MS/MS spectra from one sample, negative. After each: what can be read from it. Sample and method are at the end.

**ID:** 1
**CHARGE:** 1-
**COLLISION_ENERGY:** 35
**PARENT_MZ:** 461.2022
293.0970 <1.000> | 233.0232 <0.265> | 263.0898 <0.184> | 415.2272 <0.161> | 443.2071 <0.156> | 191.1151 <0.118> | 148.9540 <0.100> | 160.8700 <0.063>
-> Ranked ion formulas (unconfirmed): C23H30FN4O3S-, score 0.26. RT 36.9 min.

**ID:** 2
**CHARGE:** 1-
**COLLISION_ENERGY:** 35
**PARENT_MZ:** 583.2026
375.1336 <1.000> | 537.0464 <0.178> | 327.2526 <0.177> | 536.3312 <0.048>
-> Best ion formula, uncertain: C27H35O14-. This scan alone may not settle the call. Much of the strong signal is not assigned to this ion. RT 37.4 min.

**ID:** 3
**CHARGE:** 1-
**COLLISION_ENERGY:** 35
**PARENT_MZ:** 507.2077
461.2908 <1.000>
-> Ion formula C22H35O13-; adduct and structure open. This scan alone may not settle the call. Much of the strong signal is not assigned to this ion. RT 36.8 min.

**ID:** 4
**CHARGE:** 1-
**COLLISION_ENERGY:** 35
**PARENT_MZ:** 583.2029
375.1500 <1.000> C13H27O12- | 345.1706 <0.558> C20H25O5- | 507.1351 <0.239> | 537.0281 <0.223> | 357.2764 <0.055>
-> Best ion formula, uncertain: C27H35O14-. RT 36.3 min.
Possible structures for C26H34O12 [M+HCOO]- (probability): Olivil 4'-O-glucoside, COc1cc(C2OCC(O)(Cc3ccc(OC4OC(CO)C(O)C(O)C4O)c(OC)c3)C2CO)ccc1O, p=9% | COc1cc2c(cc1O)CC(O)(CO)C(CO)C2c1ccc(OC2OC(CO)C(O)C(O)C2O)c(OC)c1, p=3% | none of these, p=88%

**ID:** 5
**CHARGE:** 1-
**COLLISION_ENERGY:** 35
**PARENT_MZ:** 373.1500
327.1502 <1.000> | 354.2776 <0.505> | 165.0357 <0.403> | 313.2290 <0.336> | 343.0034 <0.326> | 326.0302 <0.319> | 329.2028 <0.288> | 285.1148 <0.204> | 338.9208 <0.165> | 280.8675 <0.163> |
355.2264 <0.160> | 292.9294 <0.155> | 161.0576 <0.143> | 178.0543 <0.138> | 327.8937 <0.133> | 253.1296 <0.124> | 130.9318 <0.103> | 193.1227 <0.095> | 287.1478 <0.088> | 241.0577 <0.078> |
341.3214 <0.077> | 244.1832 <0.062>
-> Best ion formula, uncertain: C17H25O9-. Much of the strong signal is not assigned to this ion. RT 36.6 min.

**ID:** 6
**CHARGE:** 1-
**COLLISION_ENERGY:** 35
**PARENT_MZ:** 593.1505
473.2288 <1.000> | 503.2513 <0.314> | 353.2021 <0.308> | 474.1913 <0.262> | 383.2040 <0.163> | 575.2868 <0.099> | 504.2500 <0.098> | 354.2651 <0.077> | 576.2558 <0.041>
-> Best ion formula, uncertain: C27H29O15-. This scan alone may not settle the call. Much of the strong signal is not assigned to this ion. RT 36.7 min.

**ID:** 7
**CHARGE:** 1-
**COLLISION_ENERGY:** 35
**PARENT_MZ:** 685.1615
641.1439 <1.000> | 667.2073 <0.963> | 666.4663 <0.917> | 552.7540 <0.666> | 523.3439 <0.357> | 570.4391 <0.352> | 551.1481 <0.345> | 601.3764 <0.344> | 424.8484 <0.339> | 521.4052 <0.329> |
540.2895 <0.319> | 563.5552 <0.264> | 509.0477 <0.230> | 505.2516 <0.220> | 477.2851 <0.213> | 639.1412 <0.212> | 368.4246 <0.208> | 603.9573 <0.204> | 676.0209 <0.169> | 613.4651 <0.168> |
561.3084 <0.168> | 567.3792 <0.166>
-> Best ion formula, uncertain: C29H33O19-. Much of the strong signal is not assigned to this ion. RT 36.5 min.

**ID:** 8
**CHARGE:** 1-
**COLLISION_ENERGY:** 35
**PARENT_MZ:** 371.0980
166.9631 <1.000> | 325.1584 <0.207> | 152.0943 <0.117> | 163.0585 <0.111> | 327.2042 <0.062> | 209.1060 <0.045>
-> Best ion formula, uncertain: C16H19O10-. This scan alone may not settle the call. Much of the strong signal is not assigned to this ion. RT 36.3 min.

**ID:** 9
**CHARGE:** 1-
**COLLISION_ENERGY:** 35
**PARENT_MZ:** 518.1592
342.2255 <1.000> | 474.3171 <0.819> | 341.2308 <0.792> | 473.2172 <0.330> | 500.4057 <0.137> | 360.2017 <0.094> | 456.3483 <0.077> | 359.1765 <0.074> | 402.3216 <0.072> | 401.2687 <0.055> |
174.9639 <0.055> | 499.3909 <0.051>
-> Best ion formula, uncertain: C22H29O14-. What was isolated is the M+1 isotope of that ion. RT 37.3 min.

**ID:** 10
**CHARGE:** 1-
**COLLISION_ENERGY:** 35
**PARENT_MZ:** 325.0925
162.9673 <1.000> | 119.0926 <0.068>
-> Best ion formula, uncertain: C15H17O8-. Another ion of the same compound would help confirm this. Much of the strong signal is not assigned to this ion. RT 36.3 min.

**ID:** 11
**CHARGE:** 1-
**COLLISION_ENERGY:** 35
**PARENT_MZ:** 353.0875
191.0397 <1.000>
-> Ion formula C16H17O9-; adduct and structure open. This scan alone may not settle the call. RT 37.0 min.

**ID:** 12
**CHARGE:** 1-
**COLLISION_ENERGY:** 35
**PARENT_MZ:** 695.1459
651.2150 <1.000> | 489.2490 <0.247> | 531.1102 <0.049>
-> Ion formula C30H31O19-; adduct and structure open. This scan alone may not settle the call. Much of the strong signal is not assigned to this ion. RT 37.6 min.

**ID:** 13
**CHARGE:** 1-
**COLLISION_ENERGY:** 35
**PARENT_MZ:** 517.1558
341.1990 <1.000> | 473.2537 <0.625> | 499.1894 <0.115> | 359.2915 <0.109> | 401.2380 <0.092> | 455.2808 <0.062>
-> Best ion formula, uncertain: C22H29O14-. This scan alone may not settle the call. RT 37.2 min.

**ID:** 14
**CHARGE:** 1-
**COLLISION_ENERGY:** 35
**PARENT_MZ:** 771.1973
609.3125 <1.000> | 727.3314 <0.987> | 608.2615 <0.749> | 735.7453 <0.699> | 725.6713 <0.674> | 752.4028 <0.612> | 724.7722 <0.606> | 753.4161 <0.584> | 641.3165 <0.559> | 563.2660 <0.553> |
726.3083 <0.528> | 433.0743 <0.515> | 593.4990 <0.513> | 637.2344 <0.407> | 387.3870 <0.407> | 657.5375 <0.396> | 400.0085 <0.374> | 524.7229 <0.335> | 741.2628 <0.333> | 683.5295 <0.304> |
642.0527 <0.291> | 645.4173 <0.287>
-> Best ion formula, uncertain: C33H39O21-. Much of the strong signal is not assigned to this ion. RT 36.8 min.

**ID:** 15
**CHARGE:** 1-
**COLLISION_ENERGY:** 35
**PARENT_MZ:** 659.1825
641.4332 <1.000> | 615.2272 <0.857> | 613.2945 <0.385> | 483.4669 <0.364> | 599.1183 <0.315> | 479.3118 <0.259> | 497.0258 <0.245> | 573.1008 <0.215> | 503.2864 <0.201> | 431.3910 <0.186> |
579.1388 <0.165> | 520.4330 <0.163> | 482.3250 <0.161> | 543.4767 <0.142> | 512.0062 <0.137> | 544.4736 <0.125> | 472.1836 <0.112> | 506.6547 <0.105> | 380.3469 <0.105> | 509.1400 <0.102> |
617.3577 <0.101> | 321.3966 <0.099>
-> Best ion formula, uncertain: C28H35O18-. Another ion of the same compound would help confirm this. Much of the strong signal is not assigned to this ion. RT 36.4 min.

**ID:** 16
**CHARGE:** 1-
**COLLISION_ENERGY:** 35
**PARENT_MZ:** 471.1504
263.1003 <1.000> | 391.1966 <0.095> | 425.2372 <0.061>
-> Not annotated. RT 37.0 min.

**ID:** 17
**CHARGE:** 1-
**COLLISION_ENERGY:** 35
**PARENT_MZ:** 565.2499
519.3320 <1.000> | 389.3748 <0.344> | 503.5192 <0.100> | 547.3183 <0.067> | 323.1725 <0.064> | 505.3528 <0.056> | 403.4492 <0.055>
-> Best ion formula, uncertain: C25H41O14-. Much of the strong signal is not assigned to this ion. RT 37.4 min.

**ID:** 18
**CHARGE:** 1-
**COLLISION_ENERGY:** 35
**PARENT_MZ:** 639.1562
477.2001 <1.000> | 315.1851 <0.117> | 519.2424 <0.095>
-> Best ion formula, uncertain: C28H31O17-. Another ion of the same compound would help confirm this. Much of the strong signal is not assigned to this ion. RT 36.5 min.

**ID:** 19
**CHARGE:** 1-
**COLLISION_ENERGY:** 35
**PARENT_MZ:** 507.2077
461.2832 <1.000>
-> Ion formula C22H35O13-; adduct and structure open. This scan alone may not settle the call. Much of the strong signal is not assigned to this ion. RT 36.8 min.

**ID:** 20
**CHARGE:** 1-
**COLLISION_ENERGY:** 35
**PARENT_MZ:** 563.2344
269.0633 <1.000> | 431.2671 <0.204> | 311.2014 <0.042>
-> Best ion formula, uncertain: C25H39O14-. This scan alone may not settle the call. RT 37.7 min.

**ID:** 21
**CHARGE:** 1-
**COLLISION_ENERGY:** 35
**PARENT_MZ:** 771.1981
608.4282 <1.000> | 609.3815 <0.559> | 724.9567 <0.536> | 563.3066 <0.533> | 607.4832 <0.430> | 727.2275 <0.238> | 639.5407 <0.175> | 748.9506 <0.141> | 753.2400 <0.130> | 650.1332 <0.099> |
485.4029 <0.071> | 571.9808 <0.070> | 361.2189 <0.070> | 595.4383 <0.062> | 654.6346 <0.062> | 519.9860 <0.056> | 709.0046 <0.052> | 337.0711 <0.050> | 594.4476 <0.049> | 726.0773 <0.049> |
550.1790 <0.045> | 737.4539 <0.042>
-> Best ion formula, uncertain: C33H39O21-. Much of the strong signal is not assigned to this ion. RT 37.7 min.

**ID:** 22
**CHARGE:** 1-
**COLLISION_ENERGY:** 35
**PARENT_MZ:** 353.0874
191.0208 <1.000> C6H7O7- (loss of C10H10O2) | 179.0598 <0.047>
-> [M-H]- of C16H18O9, probably Chlorogenic Acid, O=C(C=Cc1ccc(O)c(O)c1)OC1CC(O)(C(=O)O)CC(O)C1O. Class: Organooxygen compounds. This scan alone may not settle the call. RT 37.0 min.
Possible structures for C16H18O9 [M-H]- (probability): Chlorogenic Acid, O=C(C=Cc1ccc(O)c(O)c1)OC1CC(O)(C(=O)O)CC(O)C1O, p=84% | none of these, p=16%

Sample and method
Listed for the study as a whole: Petroselinum crispum, blank sample
Mass spectrometer: LTQ-FT (Thermo Fisher Scientific)
Run details: treatment: cultivation shelf grown; organism: Petroselinum crispum; tissue: root
Dataset: LC-MS analysis of parsley
